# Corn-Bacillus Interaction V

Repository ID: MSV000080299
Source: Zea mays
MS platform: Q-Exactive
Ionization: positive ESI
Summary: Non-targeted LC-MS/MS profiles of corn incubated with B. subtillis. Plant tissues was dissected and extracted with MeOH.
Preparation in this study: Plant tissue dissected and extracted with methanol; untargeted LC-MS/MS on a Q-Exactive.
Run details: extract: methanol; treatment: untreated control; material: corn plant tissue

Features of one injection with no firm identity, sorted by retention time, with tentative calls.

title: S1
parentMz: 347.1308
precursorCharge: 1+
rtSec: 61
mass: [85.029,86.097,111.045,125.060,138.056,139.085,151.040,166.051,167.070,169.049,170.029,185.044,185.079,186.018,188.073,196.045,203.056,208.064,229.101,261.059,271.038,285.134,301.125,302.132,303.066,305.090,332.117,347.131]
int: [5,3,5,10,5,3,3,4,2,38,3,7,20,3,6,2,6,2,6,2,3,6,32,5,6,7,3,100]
ann: ["C4H5O2+",null,null,"C7H9O2+",null,null,null,null,"C9H11O3+","C8H9O4+",null,"C8H9O5+","C7H14NaO4+",null,null,null,"C8H11O6+",null,null,"C8H14NaO8+",null,null,"C12H22NaO7+",null,null,null,null,"C13H24NaO9+ (precursor)"]
Annotation: Likely formula C13H24O9 ([M+Na]+, ion C13H24NaO9+). This scan alone may not settle the call. Estimated probability 0.91.

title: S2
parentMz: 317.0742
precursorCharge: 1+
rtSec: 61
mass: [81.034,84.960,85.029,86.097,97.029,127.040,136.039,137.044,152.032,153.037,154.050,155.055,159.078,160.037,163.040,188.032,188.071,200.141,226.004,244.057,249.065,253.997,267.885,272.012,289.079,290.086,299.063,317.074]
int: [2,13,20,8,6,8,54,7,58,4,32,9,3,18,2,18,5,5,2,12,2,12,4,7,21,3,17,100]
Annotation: Neutral losses: H2O to 299.063, CO to 289.079, C5H7NO3 to 188.032. By mass alone: 97.029 C5H5O2+, 86.097 C5H12N+, 85.029 C4H5O2+. No formula scored well. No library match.

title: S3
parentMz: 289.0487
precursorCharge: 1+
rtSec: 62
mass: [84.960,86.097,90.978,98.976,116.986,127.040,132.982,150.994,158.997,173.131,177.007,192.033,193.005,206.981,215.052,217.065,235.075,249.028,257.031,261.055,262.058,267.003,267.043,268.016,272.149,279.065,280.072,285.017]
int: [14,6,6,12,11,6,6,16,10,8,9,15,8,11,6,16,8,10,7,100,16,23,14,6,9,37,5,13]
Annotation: Reads as iron adduct ion (FeC12H18O3Na+). This scan alone may not settle the call. Estimated probability 0.68.

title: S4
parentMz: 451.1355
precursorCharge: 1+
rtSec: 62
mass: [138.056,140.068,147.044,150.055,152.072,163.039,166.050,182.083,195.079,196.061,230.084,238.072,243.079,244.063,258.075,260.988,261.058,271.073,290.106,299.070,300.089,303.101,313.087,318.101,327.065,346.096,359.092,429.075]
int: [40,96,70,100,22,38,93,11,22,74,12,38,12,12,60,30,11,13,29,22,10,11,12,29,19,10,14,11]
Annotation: Neutral losses: C6H12O6 to 271.073. No formula scored well. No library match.

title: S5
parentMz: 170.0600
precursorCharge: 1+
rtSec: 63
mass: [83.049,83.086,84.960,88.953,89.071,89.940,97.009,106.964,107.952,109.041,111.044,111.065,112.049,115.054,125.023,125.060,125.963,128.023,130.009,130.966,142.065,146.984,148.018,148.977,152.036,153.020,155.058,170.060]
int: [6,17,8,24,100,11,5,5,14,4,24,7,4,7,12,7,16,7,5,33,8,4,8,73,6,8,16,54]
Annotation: Tentative composition C11H8NO+. Another ion of the same compound would help confirm this. Much of the strong signal is not assigned to this ion.

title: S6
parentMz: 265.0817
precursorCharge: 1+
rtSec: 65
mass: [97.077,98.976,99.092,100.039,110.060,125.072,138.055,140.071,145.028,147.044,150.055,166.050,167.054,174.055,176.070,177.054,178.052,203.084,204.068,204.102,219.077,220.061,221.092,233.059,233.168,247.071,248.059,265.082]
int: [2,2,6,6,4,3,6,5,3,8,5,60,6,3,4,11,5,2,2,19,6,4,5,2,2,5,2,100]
ann: [null,null,null,"C4H6NO2+","C6H8NO+",null,"C7H8NO2+","C7H10NO2+","C9H5O2+","C9H7O2+","C8H8NO2+","C8H8NO3+",null,"C10H8NO2+","C10H10NO2+","C10H9O3+",null,null,null,null,"C11H11N2O3+","C11H10NO4+","C11H13N2O3+",null,null,"C12H11N2O4+",null,"C12H13N2O5+ (precursor)"]
Annotation: Likely formula C12H12N2O5 ([M+H]+, ion C12H13N2O5+). Estimated probability 0.84.

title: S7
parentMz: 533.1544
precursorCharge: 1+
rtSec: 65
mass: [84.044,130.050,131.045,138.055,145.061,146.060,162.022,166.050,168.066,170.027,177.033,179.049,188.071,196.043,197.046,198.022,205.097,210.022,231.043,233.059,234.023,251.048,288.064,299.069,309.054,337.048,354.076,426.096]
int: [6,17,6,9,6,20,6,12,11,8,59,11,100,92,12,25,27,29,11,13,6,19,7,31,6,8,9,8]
ann: ["C4H6NO+","C5H8NO3+","C4H7N2O3+","C7H8NO2+","C5H9N2O3+","C9H8NO+","C5H8NO3S+","C8H8NO3+","C8H10NO3+","C7H8NO2S+",null,null,"C11H10NO2+","C9H10NO2S+",null,"C8H8NO3S+","C11H13N2O2+","C9H8NO3S+",null,null,null,null,null,"C12H15N2O5S+","C13H13N2O5S+","C14H13N2O6S+",null,"C17H20N3O8S+"]
Annotation: Likely formula C20H28N4O11S ([M+H]+, ion C20H29N4O11S+). This scan alone may not settle the call. Estimated probability 0.72.

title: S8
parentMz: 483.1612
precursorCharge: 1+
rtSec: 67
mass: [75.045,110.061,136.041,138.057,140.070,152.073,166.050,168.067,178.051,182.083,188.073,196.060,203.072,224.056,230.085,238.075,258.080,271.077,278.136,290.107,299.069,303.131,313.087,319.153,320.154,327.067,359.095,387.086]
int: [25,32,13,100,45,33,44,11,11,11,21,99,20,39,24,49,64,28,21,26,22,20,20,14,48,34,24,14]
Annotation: By mass alone: 75.045 C3H7O2+. No formula scored well. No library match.

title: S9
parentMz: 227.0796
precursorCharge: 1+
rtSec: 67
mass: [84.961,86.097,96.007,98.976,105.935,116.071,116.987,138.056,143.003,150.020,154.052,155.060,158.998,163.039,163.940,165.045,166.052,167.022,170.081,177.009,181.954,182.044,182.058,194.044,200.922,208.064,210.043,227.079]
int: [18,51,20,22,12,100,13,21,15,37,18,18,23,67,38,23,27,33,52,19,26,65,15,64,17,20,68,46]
ann: [null,null,"C2H3NNaO2+",null,null,"C5H10NO2+",null,null,null,null,"C10H6N2+•","C10H7N2+",null,null,null,null,null,null,"C9H11N2Na+•",null,null,"C9H7N2NaO+•","C10H9NNaO+",null,null,null,null,"C11H12N2NaO2+ (precursor)"]
Annotation: [M+Na]+ of C11H12N2O2, probably Tryptophan, NC(Cc1c[nH]c2ccccc12)C(=O)O. Likely class: Indoles and derivatives. Another ion of the same compound would help confirm this. Estimated probability 0.78.

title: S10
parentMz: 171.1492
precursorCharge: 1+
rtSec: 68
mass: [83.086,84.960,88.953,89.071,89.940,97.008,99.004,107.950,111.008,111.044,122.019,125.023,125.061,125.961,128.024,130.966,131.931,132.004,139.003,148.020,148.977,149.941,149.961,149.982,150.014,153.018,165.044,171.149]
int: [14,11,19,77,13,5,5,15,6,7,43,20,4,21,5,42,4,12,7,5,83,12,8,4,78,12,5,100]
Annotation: Tentative composition C9H19N2O+. This scan alone may not settle the call. Much of the strong signal is not assigned to this ion.

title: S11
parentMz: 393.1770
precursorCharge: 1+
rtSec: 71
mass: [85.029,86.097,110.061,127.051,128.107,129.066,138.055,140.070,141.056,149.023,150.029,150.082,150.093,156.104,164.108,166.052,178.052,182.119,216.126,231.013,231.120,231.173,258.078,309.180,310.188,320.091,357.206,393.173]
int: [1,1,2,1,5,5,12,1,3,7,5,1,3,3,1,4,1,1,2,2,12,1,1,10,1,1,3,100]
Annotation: By mass alone: 110.061 C6H8NO+, 86.097 C5H12N+, 85.029 C4H5O2+. No formula scored well. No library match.

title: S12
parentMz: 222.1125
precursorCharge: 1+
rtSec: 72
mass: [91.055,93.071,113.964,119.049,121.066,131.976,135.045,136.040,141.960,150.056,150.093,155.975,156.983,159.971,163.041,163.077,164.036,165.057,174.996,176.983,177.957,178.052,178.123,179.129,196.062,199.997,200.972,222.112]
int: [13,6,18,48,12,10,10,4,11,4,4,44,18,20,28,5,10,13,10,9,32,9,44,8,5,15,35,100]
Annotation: Composition C12H16NO3+; not identified further. Much of the strong signal is not assigned to this ion.

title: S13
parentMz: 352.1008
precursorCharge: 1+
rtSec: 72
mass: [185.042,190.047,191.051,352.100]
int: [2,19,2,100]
ann: ["C6H10NaO5+","C8H9NNaO3+",null,"C14H19NNaO8+ (precursor)"]
Annotation: Likely formula C14H19NO8 ([M+Na]+, ion C14H19NNaO8+). Estimated probability 0.71.
Chance of each structure for C14H19NO8 [M+Na]+: Lithospermoside, N#CC=C1C=CC(O)C(O)C1OC1OC(CO)C(O)C(O)C1O, p=10%; other, p=90%

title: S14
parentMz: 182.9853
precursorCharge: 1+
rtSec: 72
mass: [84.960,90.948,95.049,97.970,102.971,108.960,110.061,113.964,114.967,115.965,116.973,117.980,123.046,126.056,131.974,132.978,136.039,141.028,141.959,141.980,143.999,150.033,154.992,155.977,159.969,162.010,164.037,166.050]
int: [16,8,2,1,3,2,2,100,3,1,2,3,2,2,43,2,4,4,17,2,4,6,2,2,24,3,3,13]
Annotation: Likely inorganic or metal-containing ion. Estimated probability 0.80.

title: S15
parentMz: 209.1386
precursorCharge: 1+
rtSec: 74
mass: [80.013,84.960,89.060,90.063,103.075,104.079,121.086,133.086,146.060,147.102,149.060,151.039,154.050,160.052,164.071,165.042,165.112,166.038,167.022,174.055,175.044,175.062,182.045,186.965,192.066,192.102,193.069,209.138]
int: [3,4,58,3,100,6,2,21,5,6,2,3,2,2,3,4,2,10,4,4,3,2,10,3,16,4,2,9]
ann: [null,null,"C4H9O2+",null,"C5H11O2+",null,null,"C6H13O3+",null,"C7H15O3+",null,null,null,null,null,null,null,null,null,null,null,null,null,null,null,null,null,"C9H21O5+ (precursor)"]
Annotation: [M+H]+ of C9H20O5; best candidate, uncertain: COCCOCCOCCOCCO. Likely class: Organooxygen compounds. Estimated probability 0.68.
Chance of each structure for C9H20O5 [M+H]+: COCCOCCOCCOCCO, p=68%; other, p=32%

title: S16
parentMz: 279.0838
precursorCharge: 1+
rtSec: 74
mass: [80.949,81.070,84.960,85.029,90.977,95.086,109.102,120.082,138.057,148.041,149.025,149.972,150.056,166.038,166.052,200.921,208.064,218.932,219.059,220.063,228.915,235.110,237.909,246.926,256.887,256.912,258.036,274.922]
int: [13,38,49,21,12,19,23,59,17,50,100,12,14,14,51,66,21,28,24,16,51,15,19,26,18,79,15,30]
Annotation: By mass alone: 109.102 C8H13+, 95.086 C7H11+, 85.029 C4H5O2+, 81.070 C6H9+. No formula scored well. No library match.

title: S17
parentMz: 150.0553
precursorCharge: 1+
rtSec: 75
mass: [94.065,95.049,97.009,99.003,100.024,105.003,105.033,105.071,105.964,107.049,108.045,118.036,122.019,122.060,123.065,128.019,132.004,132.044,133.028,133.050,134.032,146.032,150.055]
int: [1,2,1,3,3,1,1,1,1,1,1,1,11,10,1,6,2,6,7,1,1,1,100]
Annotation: Likely formula C8H7NO2 ([M+H]+, ion C8H8NO2+).

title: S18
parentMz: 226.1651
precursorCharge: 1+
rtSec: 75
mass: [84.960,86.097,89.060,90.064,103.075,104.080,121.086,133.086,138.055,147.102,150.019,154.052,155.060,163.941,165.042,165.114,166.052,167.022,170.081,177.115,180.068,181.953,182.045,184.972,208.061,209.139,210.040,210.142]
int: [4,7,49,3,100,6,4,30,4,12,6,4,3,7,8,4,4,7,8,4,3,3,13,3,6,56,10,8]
ann: [null,null,"C4H9O2+",null,"C5H11O2+",null,null,"C6H13O3+",null,"C7H15O3+",null,null,null,null,null,null,null,null,null,null,null,null,null,null,null,"C9H21O5+",null,null]
Annotation: [M+NH4]+ of C9H20O5; best candidate, uncertain: COCCOCCOCCOCCO. Likely class: Organooxygen compounds. Estimated probability 0.64.
Chance of each structure for C9H20O5 [M+NH4]+: COCCOCCOCCOCCO, p=64%; other, p=36%

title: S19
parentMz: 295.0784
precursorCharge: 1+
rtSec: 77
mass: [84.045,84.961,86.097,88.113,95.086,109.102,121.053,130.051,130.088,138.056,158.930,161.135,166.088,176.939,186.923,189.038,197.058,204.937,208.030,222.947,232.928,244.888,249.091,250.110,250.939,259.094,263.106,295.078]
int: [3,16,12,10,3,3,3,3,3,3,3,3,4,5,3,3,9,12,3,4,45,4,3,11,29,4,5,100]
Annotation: Likely inorganic or metal-containing ion. Estimated probability 0.80.
